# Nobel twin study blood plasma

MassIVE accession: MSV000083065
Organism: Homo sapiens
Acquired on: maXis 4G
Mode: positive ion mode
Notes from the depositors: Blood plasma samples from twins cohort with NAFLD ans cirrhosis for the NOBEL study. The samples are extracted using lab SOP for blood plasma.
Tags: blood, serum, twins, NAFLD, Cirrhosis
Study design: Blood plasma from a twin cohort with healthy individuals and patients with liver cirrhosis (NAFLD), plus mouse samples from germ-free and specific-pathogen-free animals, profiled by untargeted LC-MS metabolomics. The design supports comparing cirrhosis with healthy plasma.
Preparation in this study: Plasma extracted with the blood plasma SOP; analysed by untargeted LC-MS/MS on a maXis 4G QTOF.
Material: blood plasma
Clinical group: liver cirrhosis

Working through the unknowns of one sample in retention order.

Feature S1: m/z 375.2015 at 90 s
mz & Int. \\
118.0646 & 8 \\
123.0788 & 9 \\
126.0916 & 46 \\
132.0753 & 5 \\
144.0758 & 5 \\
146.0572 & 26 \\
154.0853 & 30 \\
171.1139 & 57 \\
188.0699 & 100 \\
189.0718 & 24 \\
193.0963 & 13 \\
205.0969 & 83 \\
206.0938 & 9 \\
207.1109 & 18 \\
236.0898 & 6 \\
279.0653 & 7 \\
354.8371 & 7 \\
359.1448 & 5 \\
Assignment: By mass alone: 144.0758 C5H10N3O2+, 118.0646 C8H8N+. No formula scored well. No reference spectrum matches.

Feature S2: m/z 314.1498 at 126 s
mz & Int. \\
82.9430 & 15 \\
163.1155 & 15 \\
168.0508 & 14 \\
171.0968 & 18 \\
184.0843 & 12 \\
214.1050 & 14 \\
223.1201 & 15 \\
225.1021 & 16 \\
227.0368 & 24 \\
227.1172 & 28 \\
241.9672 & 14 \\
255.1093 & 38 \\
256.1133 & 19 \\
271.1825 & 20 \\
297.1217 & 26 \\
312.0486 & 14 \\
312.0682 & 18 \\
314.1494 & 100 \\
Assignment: Precursor loses NH3 to 297.1217. Peaks explained: 297.1217 C17H17N2O3+, 227.1172 C14H15N2O+. Best ion formula, uncertain: C17H20N3O3+. Much of the strong signal is not assigned to this ion.

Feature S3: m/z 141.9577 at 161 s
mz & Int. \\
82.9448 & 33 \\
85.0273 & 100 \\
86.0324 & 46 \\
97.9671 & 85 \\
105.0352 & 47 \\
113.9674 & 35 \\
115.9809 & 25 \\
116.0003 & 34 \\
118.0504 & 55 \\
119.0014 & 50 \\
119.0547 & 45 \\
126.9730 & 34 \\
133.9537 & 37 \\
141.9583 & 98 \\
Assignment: Precursor loses CO2 to 97.9671. No formula scored well. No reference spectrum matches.

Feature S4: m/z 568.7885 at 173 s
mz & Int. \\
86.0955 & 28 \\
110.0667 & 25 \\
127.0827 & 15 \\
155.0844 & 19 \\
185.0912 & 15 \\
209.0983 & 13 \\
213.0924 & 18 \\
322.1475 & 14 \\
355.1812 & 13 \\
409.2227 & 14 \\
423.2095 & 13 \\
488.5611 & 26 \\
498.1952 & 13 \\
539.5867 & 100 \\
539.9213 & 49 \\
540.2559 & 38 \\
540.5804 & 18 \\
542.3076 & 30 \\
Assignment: By mass alone: 155.0844 C12H11+, 86.0955 C5H12N+. Possible markers: 86.0955 (leucine or isoleucine immonium). No formula scored well. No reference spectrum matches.

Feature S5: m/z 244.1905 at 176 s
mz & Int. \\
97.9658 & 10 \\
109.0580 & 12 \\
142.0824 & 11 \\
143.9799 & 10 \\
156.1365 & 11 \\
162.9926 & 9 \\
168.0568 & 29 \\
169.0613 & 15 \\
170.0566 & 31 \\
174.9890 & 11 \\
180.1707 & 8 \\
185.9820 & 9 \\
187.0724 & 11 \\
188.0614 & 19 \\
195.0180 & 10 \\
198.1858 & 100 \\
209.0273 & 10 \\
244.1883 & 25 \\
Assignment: Best ion formula, uncertain: C13H26NO3+. Much of the strong signal is not assigned to this ion.

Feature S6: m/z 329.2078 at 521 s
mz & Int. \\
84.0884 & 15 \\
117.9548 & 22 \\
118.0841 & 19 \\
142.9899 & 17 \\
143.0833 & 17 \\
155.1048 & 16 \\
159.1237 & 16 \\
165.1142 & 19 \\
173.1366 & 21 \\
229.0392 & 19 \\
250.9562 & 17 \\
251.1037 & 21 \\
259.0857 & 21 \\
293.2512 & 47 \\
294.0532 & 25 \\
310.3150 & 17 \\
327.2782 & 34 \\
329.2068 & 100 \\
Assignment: No formula scored well. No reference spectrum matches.

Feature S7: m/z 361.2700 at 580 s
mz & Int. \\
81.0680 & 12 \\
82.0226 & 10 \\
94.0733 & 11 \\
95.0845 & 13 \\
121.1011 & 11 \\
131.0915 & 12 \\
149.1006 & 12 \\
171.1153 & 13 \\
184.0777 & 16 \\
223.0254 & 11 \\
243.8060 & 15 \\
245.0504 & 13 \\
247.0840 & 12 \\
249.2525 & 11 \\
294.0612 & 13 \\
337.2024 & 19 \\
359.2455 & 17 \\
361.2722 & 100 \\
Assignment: By mass alone: 121.1011 C9H13+, 95.0845 C7H11+. No formula scored well. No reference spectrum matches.

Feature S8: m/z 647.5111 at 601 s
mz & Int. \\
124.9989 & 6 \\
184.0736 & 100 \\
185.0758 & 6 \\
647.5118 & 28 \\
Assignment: Composition C35H72N2O6P+; not identified further. A better scan would help confirm this.

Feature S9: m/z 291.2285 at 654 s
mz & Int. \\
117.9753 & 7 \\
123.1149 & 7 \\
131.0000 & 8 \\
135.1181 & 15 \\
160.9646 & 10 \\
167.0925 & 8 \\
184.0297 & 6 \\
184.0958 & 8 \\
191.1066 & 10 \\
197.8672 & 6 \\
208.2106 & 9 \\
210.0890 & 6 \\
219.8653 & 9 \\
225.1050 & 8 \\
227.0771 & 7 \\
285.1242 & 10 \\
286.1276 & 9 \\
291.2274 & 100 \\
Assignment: Composition C17H32NaO2+; not identified further. This ion alone may not settle the call.
